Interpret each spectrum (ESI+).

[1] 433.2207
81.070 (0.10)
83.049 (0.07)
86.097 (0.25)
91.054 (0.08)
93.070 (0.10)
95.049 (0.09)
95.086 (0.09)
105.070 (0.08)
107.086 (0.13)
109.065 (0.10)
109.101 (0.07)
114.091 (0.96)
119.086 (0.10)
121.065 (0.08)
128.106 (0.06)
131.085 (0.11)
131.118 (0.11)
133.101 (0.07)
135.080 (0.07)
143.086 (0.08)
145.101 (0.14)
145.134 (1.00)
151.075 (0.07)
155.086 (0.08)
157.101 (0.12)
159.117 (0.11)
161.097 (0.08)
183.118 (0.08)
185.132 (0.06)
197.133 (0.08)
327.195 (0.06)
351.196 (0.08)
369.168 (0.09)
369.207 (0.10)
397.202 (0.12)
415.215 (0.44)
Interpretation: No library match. Formula: undetermined. Low-mass fragments fit 159.117 C12H15+, 155.086 C12H11+, 145.134 C7H17N2O+, 143.086 C11H11+, 135.080 C9H11O+, 131.118 C6H15N2O+, 131.085 C10H11+, 121.065 C8H9O+, 119.086 C9H11+, 114.091 C6H12NO+, 109.101 C8H13+, 109.065 C7H9O+, 107.086 C8H11+, 105.070 C8H9+, 95.086 C7H11+, 95.049 C6H7O+, 93.070 C7H9+, 91.054 C7H7+, 86.097 C5H12N+, 83.049 C5H7O+, 81.070 C6H9+. Commonly read as 86.097 (leucine or isoleucine immonium), though other structures fit. RT 7.2 min.

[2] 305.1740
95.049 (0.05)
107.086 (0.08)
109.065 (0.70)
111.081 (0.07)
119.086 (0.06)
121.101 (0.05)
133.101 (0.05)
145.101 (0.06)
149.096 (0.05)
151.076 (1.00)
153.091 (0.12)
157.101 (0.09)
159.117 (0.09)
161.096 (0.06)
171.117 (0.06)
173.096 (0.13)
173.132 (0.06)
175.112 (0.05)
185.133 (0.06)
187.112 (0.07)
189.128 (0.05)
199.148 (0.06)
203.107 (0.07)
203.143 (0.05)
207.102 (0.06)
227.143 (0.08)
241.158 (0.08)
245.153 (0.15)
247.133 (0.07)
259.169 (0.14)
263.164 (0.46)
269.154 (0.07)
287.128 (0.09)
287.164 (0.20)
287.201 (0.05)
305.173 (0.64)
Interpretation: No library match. Formula: undetermined. Low-mass fragments fit 173.132 C13H17+, 171.117 C13H15+, 159.117 C12H15+, 153.091 C9H13O2+, 151.076 C9H11O2+, 121.101 C9H13+, 119.086 C9H11+, 111.081 C7H11O+, 109.065 C7H9O+, 107.086 C8H11+, 95.049 C6H7O+. RT 7.2 min.

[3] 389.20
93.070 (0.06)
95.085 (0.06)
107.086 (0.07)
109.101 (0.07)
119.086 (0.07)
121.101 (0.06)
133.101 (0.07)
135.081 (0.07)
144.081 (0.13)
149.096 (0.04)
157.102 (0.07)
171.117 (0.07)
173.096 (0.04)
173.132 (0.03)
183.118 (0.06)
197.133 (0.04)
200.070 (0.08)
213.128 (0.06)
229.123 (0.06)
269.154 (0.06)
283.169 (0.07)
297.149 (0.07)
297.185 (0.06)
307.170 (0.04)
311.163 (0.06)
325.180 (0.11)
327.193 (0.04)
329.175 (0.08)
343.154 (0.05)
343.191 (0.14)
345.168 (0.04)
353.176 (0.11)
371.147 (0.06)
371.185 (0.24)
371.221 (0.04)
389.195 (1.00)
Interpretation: Likely metal adduct ion. Estimated probability 0.61. RT 7.3 min.

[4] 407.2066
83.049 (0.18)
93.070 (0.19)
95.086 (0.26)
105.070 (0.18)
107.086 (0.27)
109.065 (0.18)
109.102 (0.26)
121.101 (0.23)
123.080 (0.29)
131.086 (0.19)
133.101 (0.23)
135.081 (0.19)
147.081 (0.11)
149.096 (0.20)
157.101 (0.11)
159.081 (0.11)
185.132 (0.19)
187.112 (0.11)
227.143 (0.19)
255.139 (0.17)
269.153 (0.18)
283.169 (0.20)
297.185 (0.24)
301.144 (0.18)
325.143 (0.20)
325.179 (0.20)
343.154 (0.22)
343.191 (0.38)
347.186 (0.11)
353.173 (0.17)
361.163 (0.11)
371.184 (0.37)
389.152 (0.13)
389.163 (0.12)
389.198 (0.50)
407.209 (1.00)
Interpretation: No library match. Formula: undetermined. Low-mass fragments fit 149.096 C10H13O+, 135.081 C9H11O+, 131.086 C10H11+, 123.080 C8H11O+, 121.101 C9H13+, 109.102 C8H13+, 109.065 C7H9O+, 107.086 C8H11+, 105.070 C8H9+, 95.086 C7H11+, 93.070 C7H9+, 83.049 C5H7O+. RT 7.3 min.

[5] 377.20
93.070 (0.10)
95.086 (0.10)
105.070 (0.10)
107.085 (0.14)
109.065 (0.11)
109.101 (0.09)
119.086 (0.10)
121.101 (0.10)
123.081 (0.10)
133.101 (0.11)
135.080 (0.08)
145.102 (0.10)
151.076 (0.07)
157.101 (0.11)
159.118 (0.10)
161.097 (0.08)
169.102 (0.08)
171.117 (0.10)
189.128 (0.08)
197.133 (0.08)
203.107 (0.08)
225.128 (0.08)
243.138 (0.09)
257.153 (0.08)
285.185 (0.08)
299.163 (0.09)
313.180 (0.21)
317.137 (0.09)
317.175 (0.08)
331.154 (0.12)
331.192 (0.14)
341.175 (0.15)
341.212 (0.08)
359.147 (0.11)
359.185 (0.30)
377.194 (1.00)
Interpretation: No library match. Formula: undetermined. Low-mass fragments fit 171.117 C13H15+, 169.102 C13H13+, 151.076 C9H11O2+, 135.080 C9H11O+, 123.081 C8H11O+, 121.101 C9H13+, 119.086 C9H11+, 109.101 C8H13+, 109.065 C7H9O+, 107.085 C8H11+, 105.070 C8H9+, 95.086 C7H11+, 93.070 C7H9+. RT 7.3 min.

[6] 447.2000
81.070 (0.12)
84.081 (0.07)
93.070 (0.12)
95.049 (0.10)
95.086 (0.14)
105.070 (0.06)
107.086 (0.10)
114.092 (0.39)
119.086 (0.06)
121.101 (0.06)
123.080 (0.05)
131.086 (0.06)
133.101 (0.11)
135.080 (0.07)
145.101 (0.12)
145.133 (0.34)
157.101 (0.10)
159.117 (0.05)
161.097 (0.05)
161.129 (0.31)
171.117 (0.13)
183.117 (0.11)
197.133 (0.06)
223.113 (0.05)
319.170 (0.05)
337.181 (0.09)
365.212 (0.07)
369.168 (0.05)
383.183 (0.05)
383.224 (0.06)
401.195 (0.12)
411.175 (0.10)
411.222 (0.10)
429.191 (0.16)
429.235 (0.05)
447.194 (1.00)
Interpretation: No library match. Formula: undetermined. Low-mass fragments fit 171.117 C13H15+, 159.117 C12H15+, 145.133 C7H17N2O+, 135.080 C9H11O+, 131.086 C10H11+, 123.080 C8H11O+, 121.101 C9H13+, 119.086 C9H11+, 114.092 C6H12NO+, 107.086 C8H11+, 105.070 C8H9+, 95.086 C7H11+, 95.049 C6H7O+, 93.070 C7H9+, 84.081 C5H10N+, 81.070 C6H9+. Commonly read as 84.081 (lysine or pipecolate immonium), though other structures fit. RT 7.3 min.

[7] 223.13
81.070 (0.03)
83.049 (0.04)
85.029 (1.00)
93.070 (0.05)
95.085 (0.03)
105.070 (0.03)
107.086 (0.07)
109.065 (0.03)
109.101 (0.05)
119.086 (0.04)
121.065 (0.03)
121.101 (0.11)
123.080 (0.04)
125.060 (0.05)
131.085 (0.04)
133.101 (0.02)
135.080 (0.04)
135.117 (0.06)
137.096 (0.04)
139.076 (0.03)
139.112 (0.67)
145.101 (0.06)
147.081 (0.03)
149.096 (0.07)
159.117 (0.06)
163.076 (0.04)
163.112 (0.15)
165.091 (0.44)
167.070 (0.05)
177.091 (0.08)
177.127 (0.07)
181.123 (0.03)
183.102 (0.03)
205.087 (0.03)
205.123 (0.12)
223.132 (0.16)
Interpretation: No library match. Formula: undetermined. Low-mass fragments fit 149.096 C10H13O+, 139.112 C9H15O+, 109.101 C8H13+, 85.029 C4H5O2+. RT 7.3 min.

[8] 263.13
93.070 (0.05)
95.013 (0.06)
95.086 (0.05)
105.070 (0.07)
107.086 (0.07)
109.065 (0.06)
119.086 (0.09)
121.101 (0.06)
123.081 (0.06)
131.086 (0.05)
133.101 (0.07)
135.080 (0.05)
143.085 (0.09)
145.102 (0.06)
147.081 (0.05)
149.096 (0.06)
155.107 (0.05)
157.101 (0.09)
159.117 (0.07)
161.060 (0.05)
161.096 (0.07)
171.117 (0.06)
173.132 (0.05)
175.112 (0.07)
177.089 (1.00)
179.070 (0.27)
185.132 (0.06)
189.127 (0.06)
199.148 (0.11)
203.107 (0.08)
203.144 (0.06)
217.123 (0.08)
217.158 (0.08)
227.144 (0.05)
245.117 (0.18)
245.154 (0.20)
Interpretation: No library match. Formula: undetermined. Low-mass fragments fit 171.117 C13H15+, 159.117 C12H15+, 143.085 C11H11+, 131.086 C10H11+, 121.101 C9H13+, 119.086 C9H11+, 107.086 C8H11+, 105.070 C8H9+, 95.086 C7H11+, 93.070 C7H9+. RT 7.3 min.

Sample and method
Source given for the study: environmental samples
Instrument: Q Exactive
Study design: Non-targeted LC-MS/MS of solid-phase extracted (PPL) dissolved organic matter from marine community metabolomes of the California Current Ecosystem. The runs are field samples along a cruise, with blanks and QC runs; no experimental contrast is designed.
Latitude and longitude as deposited: 34.85 N, 121.41 W
Method: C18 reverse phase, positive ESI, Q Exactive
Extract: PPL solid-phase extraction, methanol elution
Material: seawater dissolved organic matter
Study: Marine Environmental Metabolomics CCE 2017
